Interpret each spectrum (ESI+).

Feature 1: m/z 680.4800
	(495.2657,100) "C30H40O4P+"
	(439.2031,58) "C26H32O4P+"
	(551.3285,50) "C34H48O4P+"
	(607.3910,48) "C38H56O4P+ (loss of C4H11N)"
	(383.1405,39) "C22H24O4P+"
	(663.4537,26) "C42H64O4P+ (loss of NH3)"
	(327.0779,15) "C18H16O4P+"
Interpretation: [M+NH4]+ of C42H63O4P, probably Tris(2,4-di-tert-butylphenyl)phosphate, CC(C)(C)c1ccc(OP(=O)(Oc2ccc(C(C)(C)C)cc2C(C)(C)C)Oc2ccc(C(C)(C)C)cc2C(C)(C)C)c(C(C)(C)C)c1. Confidence 0.84. Elutes at 11.8 min.
Chance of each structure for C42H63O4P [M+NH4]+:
- Tris(2,4-di-tert-butylphenyl)phosphate, CC(C)(C)c1ccc(OP(=O)(Oc2ccc(C(C)(C)C)cc2C(C)(C)C)Oc2ccc(C(C)(C)C)cc2C(C)(C)C)c(C(C)(C)C)c1: 0.84
- not listed: 0.16

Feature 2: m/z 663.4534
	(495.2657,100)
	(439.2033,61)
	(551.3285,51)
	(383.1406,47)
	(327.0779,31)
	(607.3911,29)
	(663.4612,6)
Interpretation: Candidate ion formulas, none certain: C42H64O4P+ (97% of fragment height). If right, neutral C42H63O4P, [M+H]+. Assuming C42H64O4P+: main product ions: 607.3911 C38H56O4P+, 551.3285 C34H48O4P+, 495.2657 C30H40O4P+, 439.2033 C26H32O4P+, 383.1406 C22H24O4P+, 327.0779 C18H16O4P+. Losses from the precursor: C4H8 to 607.3911. Elutes at 11.8 min.

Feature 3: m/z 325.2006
	(237.1118,100) "C13H17O4+ (loss of C5H12O)"
	(209.1170,98) "C12H17O3+"
	(284.2947,24)
	(269.1381,19) "C14H21O5+ (loss of C4H8)"
	(191.1070,9) "C12H15O2+"
	(153.0547,8) "C8H9O3+"
	(111.0445,7) "C6H7O2+"
	(293.1752,6) "C17H25O4+ (loss of CH4O)"
	(107.0859,6) "C8H11+"
	(109.1016,6) "C8H13+"
	(119.0859,6) "C9H11+"
	(121.1014,6) "C9H13+"
	(145.1014,5) "C11H13+"
	(81.0706,5) "C6H9+"
Interpretation: C18H29O5+; most likely C18H28O5 as [M+H]+. No structure assigned. Confidence 0.80. Elutes at 11.9 min.

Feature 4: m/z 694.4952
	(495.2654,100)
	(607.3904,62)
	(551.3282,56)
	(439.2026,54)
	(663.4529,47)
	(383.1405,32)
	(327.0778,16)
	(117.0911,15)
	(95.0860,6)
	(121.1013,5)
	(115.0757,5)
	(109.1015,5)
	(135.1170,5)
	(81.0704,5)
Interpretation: Small ions: 121.1013 C9H13+, 117.0911 C6H13O2+, 95.0860 C7H11+. Elutes at 11.9 min.

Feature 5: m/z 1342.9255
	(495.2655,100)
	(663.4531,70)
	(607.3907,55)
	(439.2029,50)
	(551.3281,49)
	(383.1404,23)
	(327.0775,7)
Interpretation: Ion formula probably C84H130NO8P2+. Another ion of the same compound would help confirm this. Some main peaks are unassigned, so the spectrum may be mixed. Elutes at 11.9 min.

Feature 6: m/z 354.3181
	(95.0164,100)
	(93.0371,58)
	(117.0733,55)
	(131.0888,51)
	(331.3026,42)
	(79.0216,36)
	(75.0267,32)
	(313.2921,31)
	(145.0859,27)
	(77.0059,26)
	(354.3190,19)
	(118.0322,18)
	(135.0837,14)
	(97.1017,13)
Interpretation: Small ions: 145.0859 C7H13O3+, 97.1017 C7H13+. Elutes at 11.9 min.

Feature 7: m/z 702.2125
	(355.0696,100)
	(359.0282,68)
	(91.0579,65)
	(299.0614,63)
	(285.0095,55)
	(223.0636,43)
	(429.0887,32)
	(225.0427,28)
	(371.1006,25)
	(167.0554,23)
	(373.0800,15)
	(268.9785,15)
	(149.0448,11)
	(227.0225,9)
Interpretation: Reads as siloxane background ion. Confidence 0.95. Elutes at 12.0 min.

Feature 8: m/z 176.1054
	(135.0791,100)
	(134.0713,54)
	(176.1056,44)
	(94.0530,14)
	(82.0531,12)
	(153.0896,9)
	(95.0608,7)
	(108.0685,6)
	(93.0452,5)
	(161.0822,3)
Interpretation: Small ions: 134.0713 C7H8N3+. Elutes at 12.1 min.

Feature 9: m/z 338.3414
	(338.3416,100) "C22H44NO+ (precursor)"
	(83.0861,68) "C6H11+"
	(97.1016,64) "C7H13+"
	(95.0860,48) "C7H11+"
	(321.3151,44) "C22H41O+ (loss of NH3)"
	(81.0705,43) "C6H9+"
	(135.1169,37) "C10H15+"
	(303.3044,35) "C22H39+ (loss of H2O + NH3)"
	(109.1015,33) "C8H13+"
	(111.1171,29) "C8H15+"
	(121.1014,28) "C9H13+"
	(149.1324,27) "C11H17+"
	(114.0916,21) "C6H12NO+"
	(111.0807,21) "C7H11O+"
Interpretation: C22H44NO+; most likely C22H43NO as [M+H]+. No structure assigned. Likely class: Fatty Acyls. Confidence 0.98. Elutes at 12.3 min.

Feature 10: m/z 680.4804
	(495.2657,100) "C30H40O4P+"
	(439.2032,55) "C26H32O4P+"
	(551.3284,54) "C34H48O4P+"
	(607.3909,52) "C38H56O4P+ (loss of C4H11N)"
	(383.1404,32) "C22H24O4P+"
	(663.4535,28) "C42H64O4P+ (loss of NH3)"
	(327.0779,15) "C18H16O4P+"
Interpretation: [M+NH4]+ of C42H63O4P, probably Tris(2,4-di-tert-butylphenyl)phosphate, CC(C)(C)c1ccc(OP(=O)(Oc2ccc(C(C)(C)C)cc2C(C)(C)C)Oc2ccc(C(C)(C)C)cc2C(C)(C)C)c(C(C)(C)C)c1. Likely class: Organic phosphoric acids and derivatives. Confidence 0.84. Elutes at 12.4 min.
Chance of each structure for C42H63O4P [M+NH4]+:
- Tris(2,4-di-tert-butylphenyl)phosphate, CC(C)(C)c1ccc(OP(=O)(Oc2ccc(C(C)(C)C)cc2C(C)(C)C)Oc2ccc(C(C)(C)C)cc2C(C)(C)C)c(C(C)(C)C)c1: 0.84
- not listed: 0.16

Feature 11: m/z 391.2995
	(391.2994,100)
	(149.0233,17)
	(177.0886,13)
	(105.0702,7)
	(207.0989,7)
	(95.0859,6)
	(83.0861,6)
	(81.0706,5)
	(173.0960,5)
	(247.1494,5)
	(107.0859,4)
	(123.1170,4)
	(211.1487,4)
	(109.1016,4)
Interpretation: Small ions: 173.0960 C12H13O+, 149.0233 C8H5O3+, 123.1170 C9H15+, 109.1016 C8H13+, 107.0859 C8H11+, 105.0702 C8H9+, 95.0859 C7H11+, 83.0861 C6H11+. Often a marker: 149.0233 (phthalate); isomers are possible. Elutes at 12.5 min.

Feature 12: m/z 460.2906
	(133.1011,100) "C10H13+"
	(105.0702,59) "C8H9+"
	(219.1377,49) "C14H19O2+"
	(131.0704,48) "C6H11O3+"
	(161.0958,40) "C11H13O+"
	(179.1066,31) "C11H15O2+"
	(119.0854,20) "C9H11+"
	(91.0548,17) "C7H7+"
	(107.0859,16) "C8H11+"
	(144.1022,16)
	(237.1496,15) "C14H21O3+"
	(93.0706,14) "C7H9+"
	(173.1329,14) "C13H17+"
	(100.1127,12)
Interpretation: C23H42NO8+; most likely C23H38O8 as [M+NH4]+. No structure assigned. Confidence 0.90. Elutes at 12.5 min.

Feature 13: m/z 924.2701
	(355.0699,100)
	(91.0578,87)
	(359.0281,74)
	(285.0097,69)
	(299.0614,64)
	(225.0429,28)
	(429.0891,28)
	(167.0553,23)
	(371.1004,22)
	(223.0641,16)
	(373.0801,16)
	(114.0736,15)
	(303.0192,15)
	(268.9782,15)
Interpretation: Reads as siloxane background ion. Confidence 0.95. Elutes at 12.5 min.

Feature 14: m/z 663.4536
	(495.2656,100) "C30H40O4P+"
	(439.2031,60) "C26H32O4P+"
	(551.3283,52) "C34H48O4P+"
	(383.1405,42) "C22H24O4P+"
	(607.3911,28) "C38H56O4P+ (loss of C4H8)"
	(327.0778,28) "C18H16O4P+"
	(663.4606,6) "C42H64O4P+ (precursor)"
Interpretation: [M+H]+ of C42H63O4P, probably Tris(2,4-di-tert-butylphenyl)phosphate, CC(C)(C)c1ccc(OP(=O)(Oc2ccc(C(C)(C)C)cc2C(C)(C)C)Oc2ccc(C(C)(C)C)cc2C(C)(C)C)c(C(C)(C)C)c1. Likely class: Organic phosphoric acids and derivatives. Confidence 0.77. Elutes at 12.6 min.
Chance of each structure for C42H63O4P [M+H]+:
- Tris(2,4-di-tert-butylphenyl)phosphate, CC(C)(C)c1ccc(OP(=O)(Oc2ccc(C(C)(C)C)cc2C(C)(C)C)Oc2ccc(C(C)(C)C)cc2C(C)(C)C)c(C(C)(C)C)c1: 0.77
- tris(3,5-ditert-butylphenyl) phosphate, CC(C)(C)c1cc(OP(=O)(Oc2cc(C(C)(C)C)cc(C(C)(C)C)c2)Oc2cc(C(C)(C)C)cc(C(C)(C)C)c2)cc(C(C)(C)C)c1: 0.04
- not listed: 0.19

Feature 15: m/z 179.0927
	(137.0822,100) "C6H9N4+ (loss of C2H2O)"
	(95.0608,28) "C5H7N2+ (loss of C3H4N2O)"
	(179.0942,22) "C8H11N4O+ (precursor)"
	(138.1024,10)
	(162.1020,6)
	(96.0560,6) "C4H6N3+ (loss of C4H5NO)"
	(124.0873,6) "C6H10N3+ (loss of C2HNO)"
	(138.0664,5) "C6H8N3O+ (loss of C2H3N)"
	(120.0556,5) "C6H6N3+ (loss of C2H5NO)"
	(133.1013,5)
	(97.0766,5) "C5H9N2+ (loss of C3H2N2O)"
	(136.0871,5) "C7H10N3+ (loss of HNCO)"
	(161.0827,5) "C8H9N4+ (loss of H2O)"
	(119.0859,5)
Interpretation: C8H11N4O+; most likely C8H10N4O as [M+H]+. No structure assigned. Confidence 0.80. Elutes at 12.7 min.

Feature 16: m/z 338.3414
	(338.3413,100) "C22H44NO+ (precursor)"
	(83.0861,63) "C6H11+"
	(97.1017,62) "C7H13+"
	(321.3151,51) "C22H41O+ (loss of NH3)"
	(95.0861,51) "C7H11+"
	(81.0704,32) "C6H9+"
	(135.1170,30) "C10H15+"
	(303.3050,30) "C22H39+ (loss of H2O + NH3)"
	(109.1014,29) "C8H13+"
	(121.1014,27) "C9H13+"
	(111.1173,27) "C8H15+"
	(107.0857,25) "C8H11+"
	(149.1322,24) "C11H17+"
	(100.0760,23) "C5H10NO+"
Interpretation: C22H44NO+; most likely C22H43NO as [M+H]+. No structure assigned. Likely class: Fatty Acyls. Confidence 0.96. Elutes at 12.9 min.

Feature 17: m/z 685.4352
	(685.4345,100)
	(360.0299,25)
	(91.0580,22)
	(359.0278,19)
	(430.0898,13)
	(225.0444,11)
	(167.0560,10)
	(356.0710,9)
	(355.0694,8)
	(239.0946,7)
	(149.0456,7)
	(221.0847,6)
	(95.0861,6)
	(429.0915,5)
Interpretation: Reads as siloxane background ion. This scan alone may not settle the call. Confidence 0.93. Elutes at 12.9 min.

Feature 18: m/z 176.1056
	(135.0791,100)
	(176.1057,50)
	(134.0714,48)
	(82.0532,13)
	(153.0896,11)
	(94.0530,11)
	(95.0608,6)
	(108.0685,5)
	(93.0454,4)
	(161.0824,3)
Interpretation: Small ions: 134.0714 C7H8N3+. Elutes at 13.0 min.

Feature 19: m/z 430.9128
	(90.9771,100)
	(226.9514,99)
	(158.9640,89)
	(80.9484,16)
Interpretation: Likely salt cluster ion: C6H6O12Na7+. Confidence 0.84. Elutes at 13.1 min.

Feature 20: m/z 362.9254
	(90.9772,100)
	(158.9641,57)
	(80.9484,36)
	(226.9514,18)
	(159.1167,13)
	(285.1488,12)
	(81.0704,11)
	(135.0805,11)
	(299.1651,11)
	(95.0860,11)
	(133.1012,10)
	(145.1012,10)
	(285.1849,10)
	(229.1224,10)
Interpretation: Reads as inorganic or metal-containing ion. This scan alone may not settle the call. Confidence 0.78. Elutes at 13.1 min.

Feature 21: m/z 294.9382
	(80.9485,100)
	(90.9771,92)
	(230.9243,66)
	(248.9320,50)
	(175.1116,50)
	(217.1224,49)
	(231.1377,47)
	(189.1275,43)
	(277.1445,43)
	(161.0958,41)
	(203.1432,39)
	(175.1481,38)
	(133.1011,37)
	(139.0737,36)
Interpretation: Reads as inorganic or metal-containing ion. This scan alone may not settle the call. Confidence 0.77. Elutes at 13.1 min.

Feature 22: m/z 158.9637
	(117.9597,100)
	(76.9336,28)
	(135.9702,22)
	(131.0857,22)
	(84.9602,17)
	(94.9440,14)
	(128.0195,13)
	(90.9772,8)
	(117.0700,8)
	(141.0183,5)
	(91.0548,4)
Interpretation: Reads as inorganic or metal-containing ion. Confidence 0.80. Elutes at 13.1 min.

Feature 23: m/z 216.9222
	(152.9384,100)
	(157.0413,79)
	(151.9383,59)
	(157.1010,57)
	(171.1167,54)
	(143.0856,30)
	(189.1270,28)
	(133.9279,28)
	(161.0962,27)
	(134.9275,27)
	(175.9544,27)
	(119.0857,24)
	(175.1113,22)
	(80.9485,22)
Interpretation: Reads as inorganic or metal-containing ion. This scan alone may not settle the call. Confidence 0.78. Elutes at 13.1 min.

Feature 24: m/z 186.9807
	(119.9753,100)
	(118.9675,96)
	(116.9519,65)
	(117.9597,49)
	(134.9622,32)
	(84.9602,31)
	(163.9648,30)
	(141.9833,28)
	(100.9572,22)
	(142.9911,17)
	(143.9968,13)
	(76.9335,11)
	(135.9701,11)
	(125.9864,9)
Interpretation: Reads as inorganic or metal-containing ion. Confidence 0.80. Elutes at 13.1 min.

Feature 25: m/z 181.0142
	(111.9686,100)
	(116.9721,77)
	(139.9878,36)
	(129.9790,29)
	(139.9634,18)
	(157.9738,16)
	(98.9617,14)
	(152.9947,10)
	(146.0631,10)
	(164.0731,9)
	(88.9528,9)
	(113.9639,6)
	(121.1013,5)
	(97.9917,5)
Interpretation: Reads as inorganic or metal-containing ion. Confidence 0.80. Elutes at 13.1 min.

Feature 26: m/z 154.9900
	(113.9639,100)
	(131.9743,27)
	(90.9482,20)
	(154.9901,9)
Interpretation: Reads as inorganic or metal-containing ion. Confidence 0.80. Elutes at 13.1 min.

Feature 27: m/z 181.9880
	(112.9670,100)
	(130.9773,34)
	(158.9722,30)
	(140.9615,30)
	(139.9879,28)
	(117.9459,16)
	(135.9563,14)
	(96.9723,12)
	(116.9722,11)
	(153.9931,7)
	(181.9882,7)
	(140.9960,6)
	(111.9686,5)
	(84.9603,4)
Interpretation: Reads as inorganic or metal-containing ion. Confidence 0.80. Elutes at 13.1 min.

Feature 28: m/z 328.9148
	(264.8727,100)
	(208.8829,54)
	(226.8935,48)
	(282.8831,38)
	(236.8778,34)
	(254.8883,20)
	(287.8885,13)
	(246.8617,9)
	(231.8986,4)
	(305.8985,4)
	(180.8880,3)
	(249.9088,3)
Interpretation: Reads as inorganic or metal-containing ion. Confidence 0.80. Elutes at 13.1 min.

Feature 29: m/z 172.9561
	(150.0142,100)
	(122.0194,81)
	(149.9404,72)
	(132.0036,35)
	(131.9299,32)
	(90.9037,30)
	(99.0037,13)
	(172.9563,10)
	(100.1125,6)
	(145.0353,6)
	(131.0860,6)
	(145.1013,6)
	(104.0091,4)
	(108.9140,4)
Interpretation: Likely iron adduct ion: FeC4H6N2Cl+. This scan alone may not settle the call. Confidence 0.95. Elutes at 13.1 min.

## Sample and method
Source given for the study: environmental samples
Mass spectrometer: Q Exactive
Preparation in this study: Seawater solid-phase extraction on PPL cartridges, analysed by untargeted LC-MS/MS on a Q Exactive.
Material: coastal sea water DOM
Extract: PPL solid-phase extraction
Project: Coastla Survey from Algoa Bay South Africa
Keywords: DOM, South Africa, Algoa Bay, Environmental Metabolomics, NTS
